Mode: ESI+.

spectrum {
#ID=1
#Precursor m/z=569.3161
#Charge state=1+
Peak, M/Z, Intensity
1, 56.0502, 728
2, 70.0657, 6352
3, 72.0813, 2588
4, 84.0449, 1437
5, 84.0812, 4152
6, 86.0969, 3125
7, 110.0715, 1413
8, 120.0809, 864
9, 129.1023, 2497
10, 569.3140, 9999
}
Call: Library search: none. Ranked ion formulas (unconfirmed): C27H45N4O9+ 0.10. Fragments with one fitting formula: 120.0809 C8H10N+, 110.0715 C5H8N3+, 86.0969 C5H12N+, 84.0812 C5H10N+, 84.0449 C4H6NO+, 72.0813 C4H10N+, 70.0657 C4H8N+, 56.0502 C3H6N+. Possible markers: 110.0715 (histidine immonium), 86.0969 (leucine or isoleucine immonium), 84.0812 (lysine or pipecolate immonium). It comes off at 2.3 min.

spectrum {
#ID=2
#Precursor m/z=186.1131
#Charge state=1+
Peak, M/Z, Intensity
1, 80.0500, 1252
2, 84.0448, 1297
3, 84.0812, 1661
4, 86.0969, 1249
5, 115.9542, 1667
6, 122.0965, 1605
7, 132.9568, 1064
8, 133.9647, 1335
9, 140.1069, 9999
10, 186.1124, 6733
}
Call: C9H16NO3+; most likely C9H15NO3 as [M+H]+. No structure assigned. (p = 0.83). It comes off at 2.3 min.
Assigned peaks: 80.0500 C5H6N+; 84.0448 C4H6NO+; 84.0812 C5H10N+; 86.0969 C5H12N+; 122.0965 C8H12N+ loss of CH2O2 + H2O; 140.1069 C8H14NO+ loss of CH2O2; 186.1124 precursor

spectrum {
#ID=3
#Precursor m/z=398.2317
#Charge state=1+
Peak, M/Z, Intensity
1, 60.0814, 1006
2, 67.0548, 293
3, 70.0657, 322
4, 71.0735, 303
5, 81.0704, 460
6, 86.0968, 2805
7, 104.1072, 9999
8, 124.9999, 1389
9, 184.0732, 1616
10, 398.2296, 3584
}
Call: Likely the lipid LPC 9:0 (C17H36NO7P, [M+H]+). (p = 0.73). It comes off at 2.3 min.
Assigned peaks: 60.0814 C3H10N+; 81.0704 C6H9+; 86.0968 C5H12N+; 104.1072 C5H14NO+; 124.9999 C2H6O4P+; 184.0732 C5H15NO4P+; 398.2296 precursor

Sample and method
Organism or sample type: Golden Syrian hamster
Mass spectrometer: Q Exactive Plus
Preparation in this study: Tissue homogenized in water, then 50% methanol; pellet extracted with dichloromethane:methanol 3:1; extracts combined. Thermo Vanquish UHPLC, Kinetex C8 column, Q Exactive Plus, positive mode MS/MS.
Sample metadata: material: gut; health: infected with Leishmania donovani; method: C8 column, positive mode, Q Exactive Plus; treatment: no antibiotics
Dataset: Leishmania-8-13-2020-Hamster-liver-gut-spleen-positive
